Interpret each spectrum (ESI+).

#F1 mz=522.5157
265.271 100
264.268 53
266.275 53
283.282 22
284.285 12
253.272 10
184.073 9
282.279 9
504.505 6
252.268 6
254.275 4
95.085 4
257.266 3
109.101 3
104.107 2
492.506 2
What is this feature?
Best ion formula, uncertain: C34H66NO2+. What was isolated is the M+2 isotope of that ion. Retention 3255 s.

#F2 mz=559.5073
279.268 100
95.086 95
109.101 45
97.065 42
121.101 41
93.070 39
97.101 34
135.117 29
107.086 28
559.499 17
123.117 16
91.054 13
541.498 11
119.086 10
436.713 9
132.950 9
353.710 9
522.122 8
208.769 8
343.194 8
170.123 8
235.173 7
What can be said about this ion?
Ranked ion formulas (unconfirmed): C37H67O3+, score 0.88; C32H67N2O5+, score 0.11. If right, neutral C37H66O3, [M+H]+. Assuming C37H67O3+: fragment formulas: 541.498 C37H65O2+, 279.268 C19H35O+, 135.117 C10H15+, 123.117 C9H15+, 121.101 C9H13+, 119.086 C9H11+, 109.101 C8H13+, 107.086 C8H11+, 97.101 C7H13+, 97.065 C6H9O+, 95.086 C7H11+, 93.070 C7H9+, 91.054 C7H7+. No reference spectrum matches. Retention 3256 s.

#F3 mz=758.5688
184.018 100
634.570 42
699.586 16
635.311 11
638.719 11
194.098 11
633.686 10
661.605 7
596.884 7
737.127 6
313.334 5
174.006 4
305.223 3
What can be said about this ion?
Best ion formula, uncertain: C42H81NO8P+. A better scan would help confirm this. Some main peaks are unassigned, so the spectrum may be mixed. Retention 3297 s.

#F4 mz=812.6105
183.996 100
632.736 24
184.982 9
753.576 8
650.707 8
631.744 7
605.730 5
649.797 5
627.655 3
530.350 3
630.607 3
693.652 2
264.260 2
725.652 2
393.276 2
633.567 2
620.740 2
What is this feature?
Best ion formula, uncertain: C46H85NO8P+. What was isolated is the M+2 isotope of that ion. Retention 3312 s.

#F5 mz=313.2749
313.273 100 C19H37O3+ (precursor)
95.086 31 C7H11+
109.101 21 C8H13+
257.247 19 C16H33O2+ loss of C3H4O
97.101 10 C7H13+
123.117 10 C9H15+
103.075 5 C5H11O2+
239.236 5 C16H31O+ loss of C3H6O2
137.132 4 C10H17+
111.117 2 C8H15+
117.091 2 C6H13O2+
151.148 2 C11H19+
101.060 1 C5H9O2+
131.107 1
125.096 1
173.154 1
165.164 1
187.169 1
221.226 1
149.132 1
121.101 1
159.137 1
Annotation?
Probably MG 16:0, C19H38O4, as [M+H-H2O]+. Confidence 0.73. Retention 3355 s.

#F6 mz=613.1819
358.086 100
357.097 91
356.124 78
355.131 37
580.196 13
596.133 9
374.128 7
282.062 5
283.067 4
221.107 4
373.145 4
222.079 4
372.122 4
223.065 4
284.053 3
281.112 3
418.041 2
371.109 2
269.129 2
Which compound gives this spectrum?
Ranked ion formulas (unconfirmed): C33H29N2O10+, score 0.16. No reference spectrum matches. Retention 3430 s.

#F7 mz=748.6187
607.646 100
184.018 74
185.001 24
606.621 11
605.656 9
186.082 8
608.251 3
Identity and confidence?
Best ion formula, uncertain: C42H87NO7P+. A better scan would help confirm this. Retention 3458 s.

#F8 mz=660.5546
339.289 100 C21H39O3+
121.101 19 C9H13+
203.179 18 C15H23+
287.236 17 C20H31O+
95.086 15 C7H11+
361.273 15 C23H37O3+
135.117 14 C10H15+
97.101 13 C7H13+
269.226 12 C20H29+
109.101 10 C8H13+
133.100 9 C10H13+
265.254 8
105.070 7 C8H9+
129.055 6 C6H9O3+
91.054 6 C7H7+
161.132 6 C12H17+
638.257 6
189.164 6 C14H21+
145.101 6 C11H13+
171.118 5 C13H15+
93.070 5 C7H9+
111.117 5 C8H15+
Identity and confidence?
Best ion formula, uncertain: C41H74NO5+. Retention 3458 s.

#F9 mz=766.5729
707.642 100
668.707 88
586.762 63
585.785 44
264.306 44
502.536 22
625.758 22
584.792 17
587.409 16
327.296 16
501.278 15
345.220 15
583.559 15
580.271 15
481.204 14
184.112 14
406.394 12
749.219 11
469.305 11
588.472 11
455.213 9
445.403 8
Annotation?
Best ion formula, uncertain: C44H81NO7P+. A better scan would help confirm this. Retention 3463 s.

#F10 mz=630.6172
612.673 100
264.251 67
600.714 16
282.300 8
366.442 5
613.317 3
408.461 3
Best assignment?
Ion formula C42H80NO2+; adduct and structure open. A better scan would help confirm this. Some main peaks are unassigned, so the spectrum may be mixed. Retention 3499 s.

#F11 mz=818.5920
184.073 100 C5H15NO4P+
759.528 12
146.982 11
186.077 10
185.077 9
635.537 8
371.226 3
613.558 2
Which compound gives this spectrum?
Tentatively the lipid PC 36:2;O2 (C44H84NO10P, [M+H]+). This spectrum alone may not be enough to confirm it. Confidence 0.53. Retention 3528 s.

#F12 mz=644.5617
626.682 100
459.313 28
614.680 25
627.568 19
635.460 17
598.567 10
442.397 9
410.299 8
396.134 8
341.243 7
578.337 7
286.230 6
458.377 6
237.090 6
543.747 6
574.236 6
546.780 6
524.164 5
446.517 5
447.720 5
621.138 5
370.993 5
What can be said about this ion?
Best ion formula, uncertain: C41H74NO4+. A better scan would help confirm this. Retention 3565 s.

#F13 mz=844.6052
184.073 100 C5H15NO4P+
146.982 46
785.544 31
661.553 22
659.596 14 C43H79O4+
307.299 6 C21H39O+
185.077 6
639.567 5
186.077 3
135.117 3
125.000 2
95.085 2
What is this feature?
Best ion formula, uncertain: C46H87NO10P+. Confidence 0.66. Retention 3572 s.

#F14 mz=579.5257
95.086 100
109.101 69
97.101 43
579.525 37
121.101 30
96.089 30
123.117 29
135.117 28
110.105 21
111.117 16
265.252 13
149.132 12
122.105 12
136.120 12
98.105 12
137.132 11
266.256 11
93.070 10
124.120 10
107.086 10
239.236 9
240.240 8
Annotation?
Fragments with one fitting formula: 149.132 C11H17+, 137.132 C10H17+, 135.117 C10H15+, 123.117 C9H15+, 121.101 C9H13+, 111.117 C8H15+, 109.101 C8H13+, 107.086 C8H11+, 97.101 C7H13+, 95.086 C7H11+, 93.070 C7H9+. Ranked ion formulas (unconfirmed): C39H67N2O+, score 0.11. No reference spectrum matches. Retention 3589 s.

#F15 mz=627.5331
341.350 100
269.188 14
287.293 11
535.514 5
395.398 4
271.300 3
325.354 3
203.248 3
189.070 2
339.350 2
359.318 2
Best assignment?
Best ion formula, uncertain: C41H71O4+. A better scan would help confirm this. Some main peaks are unassigned, so the spectrum may be mixed. Retention 3623 s.

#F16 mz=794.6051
735.571 100 C44H80O6P+ loss of H6NNaO
614.656 26 C41H85NNa+
264.305 11
632.759 7
184.015 4
602.818 2
Annotation?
Tentatively the lipid PC O-36:2 (C44H86NO7P, [M+Na]+). A better scan would help confirm this. Confidence 0.60. Retention 3666 s.

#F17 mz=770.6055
184.073 100
711.528 40 C39H77NaO7P+ loss of C3H9N
770.603 14 C42H86NNaO7P+ (precursor)
565.554 13 C37H73O3+
146.982 9 C2H5NaO4P+
587.535 4
393.335 3
379.320 2
Best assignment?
Best ion formula, uncertain: C42H86NNaO7P+. Class: Glycerophospholipids. Confidence 0.81. Retention 3680 s.

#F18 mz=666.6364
648.627 100 C42H82NO3+ loss of H2O
300.289 69 C18H38NO2+
282.279 67 C18H36NO+
264.268 43 C18H34N+
318.300 28 C18H40NO3+
630.617 22 C42H80NO2+ loss of 2 H2O
265.252 16 C18H33O+
311.294 10 C20H39O2+
349.346 7 C24H45O+
666.638 5 C42H84NO4+ (precursor)
252.268 5 C17H34N+
95.086 4 C7H11+
309.279 4
97.101 4
109.101 3
366.372 3
135.117 2
408.383 2
123.117 2
121.101 2
270.280 2
612.606 2
Identity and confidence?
Tentatively the lipid Cer 42:1;O3 (C42H83NO4, [M+H]+). Confidence 0.58. Retention 3685 s.

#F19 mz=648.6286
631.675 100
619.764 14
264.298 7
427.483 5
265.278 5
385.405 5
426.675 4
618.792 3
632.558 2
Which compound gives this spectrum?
Best ion formula, uncertain: C42H82NO3+. Some main peaks are unassigned, so the spectrum may be mixed. Retention 3689 s.

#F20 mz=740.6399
467.373 100 C28H51O5+
551.503 39 C35H67O4+
109.101 23 C8H13+
155.107 15 C9H15O2+
239.237 10 C16H31O+
95.086 7 C7H11+
173.117 4 C9H17O3+
146.982 4
123.117 3
313.273 3
97.101 2
119.086 2
Annotation?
Best ion formula, uncertain: C44H86NO7+. Retention 3689 s.

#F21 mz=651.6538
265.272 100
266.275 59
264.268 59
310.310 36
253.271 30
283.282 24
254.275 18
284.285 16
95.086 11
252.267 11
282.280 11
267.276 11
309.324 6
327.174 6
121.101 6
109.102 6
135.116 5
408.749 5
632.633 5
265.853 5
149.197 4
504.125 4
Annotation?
Fragments with one fitting formula: 135.116 C10H15+, 121.101 C9H13+, 95.086 C7H11+. No formula scored well. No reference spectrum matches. Retention 3697 s.

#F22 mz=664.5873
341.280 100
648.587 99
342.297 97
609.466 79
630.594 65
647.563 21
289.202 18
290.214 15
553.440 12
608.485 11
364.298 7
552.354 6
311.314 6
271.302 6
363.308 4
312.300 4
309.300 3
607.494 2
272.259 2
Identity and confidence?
Best ion formula, uncertain: C41H78NO5+. Some main peaks are unassigned, so the spectrum may be mixed. Retention 3722 s.

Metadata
Organism or sample type: Homo sapiens
Instrument: LTQ Orbitrap Velos
Method: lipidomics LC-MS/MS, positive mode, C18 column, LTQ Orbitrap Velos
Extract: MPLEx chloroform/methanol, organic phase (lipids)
Strain: Calu-3
Treatment: mock infection
Material: cultured lung cells, lipid extract
Time: 48 h
Title: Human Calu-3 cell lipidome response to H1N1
Tags: omics, lipidomics, H7N9
